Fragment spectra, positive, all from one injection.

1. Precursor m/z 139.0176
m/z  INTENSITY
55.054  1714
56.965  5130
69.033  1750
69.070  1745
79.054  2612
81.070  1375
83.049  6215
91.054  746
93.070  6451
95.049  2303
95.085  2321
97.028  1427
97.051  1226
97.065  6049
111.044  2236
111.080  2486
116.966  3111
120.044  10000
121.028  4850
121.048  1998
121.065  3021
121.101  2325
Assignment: Reads as calcium adduct ion (CaC4H7N2O+). This scan alone may not settle the call. Retention 4.6 min.

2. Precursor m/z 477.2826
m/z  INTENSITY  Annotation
67.054  816  C5H7+
71.049  788  C4H7O+
85.065  3601  C5H9O+
95.049  786  C6H7O+
113.060  2805  C6H9O2+
123.080  603  C8H11O+
163.073  911
252.120  2490
263.142  657
281.154  1498
293.188  615
299.164  1733  C19H23O3+
311.200  1479  C21H27O2+
329.212  825  C21H29O3+
365.204  10000
401.232  801  C24H33O5+ (C3H8O2 lost)
405.241  1101  C27H33O3+ (H8O4 lost)
423.252  2196  C27H35O4+ (3 H2O lost)
441.261  2703  C27H37O5+ (2 H2O lost)
459.272  3857  C27H39O6+ (H2O lost)
460.276  735
477.286  2620  C27H41O7+ precursor
Assignment: C27H41O7+; most likely C27H40O7 as [M+H]+. No structure assigned. Retention 4.6 min.

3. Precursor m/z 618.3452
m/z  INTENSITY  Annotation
165.088  967  C8H14NaO2+
166.092  102
177.088  905  C9H14NaO2+
178.090  75
195.099  1141  C9H16NaO3+
196.102  141
207.099  941  C10H16NaO3+
208.102  147
269.135  76  C12H22NaO5+
283.151  476  C13H24NaO5+
284.154  90
301.158  126  C22H21O+
301.191  89  C18H25N2O2+
414.273  138
501.301  94
546.293  79
560.347  88
588.336  258  C28H47N5NaO7+ (CH2O lost)
590.351  305  C28H49N5NaO7+ (CO lost)
600.335  568  C29H47N5NaO7+ (H2O lost)
601.339  95
618.345  10000  C29H49N5NaO8+ precursor
Assignment: C29H49N5NaO8+; most likely C29H49N5O8 as [M+Na]+. No structure assigned. Likely class: Peptidomimetics. This ion alone may not settle the call. Retention 4.7 min.

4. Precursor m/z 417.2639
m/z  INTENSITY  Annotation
58.065  3696
81.070  4956  C6H9+
83.049  2471  C5H7O+
93.070  4963  C7H9+
95.085  4226  C7H11+
105.070  2356  C8H9+
107.085  3914  C8H11+
119.085  4885  C9H11+
121.101  5063  C9H13+
133.101  4192  C10H13+
134.096  10000
135.117  2413  C10H15+
143.081  5698
147.117  2220  C11H15+
159.117  2646  C12H15+
161.132  3442  C12H17+
165.127  2927  C11H17O+
173.132  2252  C13H17+
304.165  2798
381.241  2593  C25H33O3+ (2 H2O lost)
399.252  4395  C25H35O4+ (H2O lost)
417.264  5376  C25H37O5+ precursor
Assignment: C25H37O5+; most likely C25H36O5 as [M+H]+. No structure assigned. Retention 4.7 min.

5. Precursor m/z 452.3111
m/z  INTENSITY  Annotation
69.070  205
70.065  2393  C4H8N+
100.112  10000  C6H14N+
101.115  367
184.133  4006  C10H18NO2+
185.136  232
212.128  5259  C11H18NO3+
213.131  371
325.212  341
452.311  1289  C24H42N3O5+ precursor
Assignment: C24H42N3O5+; most likely C24H41N3O5 as [M+H]+. No structure assigned. Likely class: Peptidomimetics. Retention 4.7 min.

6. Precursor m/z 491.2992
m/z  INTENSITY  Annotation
59.049  635  C3H7O+
71.049  10000  C4H7O+
71.085  726  C5H11+
81.070  1081  C6H9+
83.085  4739  C6H11+
109.065  668  C7H9O+
111.080  2937  C7H11O+
127.075  3167  C7H11O2+
129.091  3552  C7H13O2+
161.096  709  C11H13O+
189.091  1493  C12H13O2+
189.127  676  C13H17O+
191.106  810  C12H15O2+
217.122  1467  C14H17O2+
219.137  2534  C14H19O2+
247.132  598  C15H19O3+
259.132  731  C16H19O3+
277.143  848  C16H21O4+
329.210  1135  C21H29O3+
347.221  9326  C21H31O4+
348.224  1191
365.232  792  C21H33O5+
Assignment: Best ion formula, uncertain: C28H43O7+. Retention 4.7 min.

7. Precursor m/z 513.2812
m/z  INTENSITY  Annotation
317.135  230  C16H22NaO5+
329.171  100
387.213  3037  C21H32NaO5+
388.217  379
443.202  97
455.238  85
513.281  10000  C28H42NaO7+ precursor
Assignment: C28H42NaO7+; most likely C28H42O7 as [M+Na]+. No structure assigned. Retention 4.8 min.

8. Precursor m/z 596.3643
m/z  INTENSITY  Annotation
58.065  7100  C3H8N+
70.065  1683  C4H8N+
100.112  3057  C6H14N+
114.055  3992  C5H8NO2+
155.081  1205  C7H11N2O2+
157.097  4482  C7H13N2O2+
169.097  3784  C8H13N2O2+
194.117  6655  C11H16NO2+
212.128  1153  C11H18NO3+
269.149  1489  C13H21N2O4+
271.165  1592  C13H23N2O4+
283.165  1248  C14H23N2O4+
340.222  1266  C17H30N3O4+
366.201  1655  C18H28N3O5+
397.244  1665  C19H33N4O5+
425.237  10000  C20H33N4O6+
426.240  1266
451.254  4231  C22H35N4O6+
552.338  9253  C27H46N5O7+ (C2H4O lost)
553.341  1528
578.354  1826  C29H48N5O7+ (H2O lost)
596.367  1381  C29H50N5O8+ precursor
Assignment: [M+H]+ of C29H49N5O8; probably Destruxin F, CCC(C)C1NC(=O)C2CCCN2C(=O)C(CC(C)O)OC(=O)CCNC(=O)C(C)N(C)C(=O)C(C(C)C)N(C)C1=O or a near isomer. Retention 4.9 min.

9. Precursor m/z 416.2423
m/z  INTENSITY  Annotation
58.065  2812  C3H8N+
81.070  4070  C6H9+
93.070  3608  C7H9+
95.085  3679  C7H11+
105.070  3047  C8H9+
109.101  2959  C8H13+
119.085  3889  C9H11+
133.101  2683  C10H13+
152.034  3337  C7H6NO3+
159.117  3198  C12H15+
170.044  2998  C7H8NO4+
173.132  4238  C13H17+
188.055  8086  C7H10NO5+
210.112  4451  C11H16NO3+
229.194  3167  C17H25+
325.215  3188  C22H29O2+ (C2H5NO3 lost)
363.230  3093
370.237  4426  C23H32NO3+ (CH2O2 lost)
381.242  5928
398.231  3435  C24H32NO4+ (H2O lost)
399.252  10000
416.243  3958  C24H34NO5+ precursor
Assignment: C24H34NO5+; most likely C24H33NO5 as [M+H]+. No structure assigned. Retention 4.9 min.

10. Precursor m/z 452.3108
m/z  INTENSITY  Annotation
70.065  2236  C4H8N+
100.112  10000  C6H14N+
101.115  373
184.133  3899  C10H18NO2+
185.136  208
212.128  5293  C11H18NO3+
213.131  384
297.217  212
325.211  367
452.311  1471  C24H42N3O5+ precursor
Assignment: C24H42N3O5+; most likely C24H41N3O5 as [M+H]+. No structure assigned. Retention 4.9 min.

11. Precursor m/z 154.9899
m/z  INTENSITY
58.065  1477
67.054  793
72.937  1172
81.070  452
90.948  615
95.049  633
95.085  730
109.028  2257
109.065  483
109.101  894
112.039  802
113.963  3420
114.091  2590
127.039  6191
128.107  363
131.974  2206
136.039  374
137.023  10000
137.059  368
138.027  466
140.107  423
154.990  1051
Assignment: Reads as iron adduct ion (FeC4H7N2O+). This scan alone may not settle the call. Retention 4.9 min.

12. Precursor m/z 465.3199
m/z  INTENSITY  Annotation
67.054  669  C5H7+
81.070  582  C6H9+
85.065  2354  C5H9O+
95.085  627  C7H11+
113.059  1969  C6H9O2+
143.106  585  C8H15O2+
251.179  2651  C19H23+
268.177  762
269.189  10000
270.194  1133
286.188  691
287.200  2327  C19H27O2+
305.210  4053  C19H29O3+
389.267  703  C24H37O4+ (C3H8O2 lost)
393.277  668  C27H37O2+ (H8O4 lost)
410.276  688
411.287  986  C27H39O3+ (3 H2O lost)
428.285  594
429.298  869  C27H41O4+ (2 H2O lost)
446.297  1209
447.309  3528  C27H43O5+ (H2O lost)
465.319  2825  C27H45O6+ precursor
Assignment: C27H45O6+; most likely C27H44O6 as [M+H]+. No structure assigned. Retention 4.9 min.

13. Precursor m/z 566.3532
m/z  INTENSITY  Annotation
58.065  2537  C3H8N+
70.065  1003  C4H8N+
114.055  2147  C5H8NO2+
157.097  3450  C7H13N2O2+
166.122  1006  C10H16NO+
175.107  1318  C7H15N2O3+
185.128  883  C9H17N2O2+
194.117  10000  C11H16NO2+
212.128  2112  C11H18NO3+
255.170  793  C13H23N2O3+
271.165  1301  C13H23N2O4+
283.164  950  C14H23N2O4+
340.222  1295  C17H30N3O4+
354.238  1648  C18H32N3O4+
439.290  7139  C22H39N4O5+
440.293  987
453.314  991
467.285  5830  C23H39N4O6+ (C5H9NO lost)
468.288  875
538.359  5137  C27H48N5O6+ (CO lost)
539.362  803
566.353  9375  C28H48N5O7+ precursor
Assignment: Tentatively CCC1OC(=O)CCNC(=O)C(C)N(C)C(=O)C(C(C)C)N(C)C(=O)C(C(C)CC)NC(=O)C2CCCN2C1=O or a related isomer (C28H47N5O7, [M+H]+). Likely class: Peptidomimetics. Retention 5.0 min.

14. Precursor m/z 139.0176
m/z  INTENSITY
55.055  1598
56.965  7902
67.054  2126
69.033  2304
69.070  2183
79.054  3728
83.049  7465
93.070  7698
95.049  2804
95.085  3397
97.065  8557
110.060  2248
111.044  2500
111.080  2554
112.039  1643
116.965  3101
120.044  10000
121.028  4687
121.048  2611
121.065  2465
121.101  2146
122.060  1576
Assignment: Reads as calcium adduct ion (CaC4H7N2O+). This scan alone may not settle the call. Retention 5.0 min.

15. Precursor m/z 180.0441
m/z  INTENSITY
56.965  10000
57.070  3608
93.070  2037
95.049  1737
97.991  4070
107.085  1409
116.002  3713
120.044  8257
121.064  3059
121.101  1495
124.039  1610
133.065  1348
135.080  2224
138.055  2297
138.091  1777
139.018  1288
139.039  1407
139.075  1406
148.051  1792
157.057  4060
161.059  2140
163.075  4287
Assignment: Reads as calcium adduct ion (CaC6H10N3O+). This scan alone may not settle the call. Retention 5.0 min.

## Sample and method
Organism or sample type: Alternaria
MS platform: Q Exactive
Time: 3 weeks
Method: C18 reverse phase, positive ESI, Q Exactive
Material: fungal culture extract
Extract: ethyl acetate
Dataset: Chemical and Genetic Fungal Diversity
Keywords: LCMS, ALTERNARIA
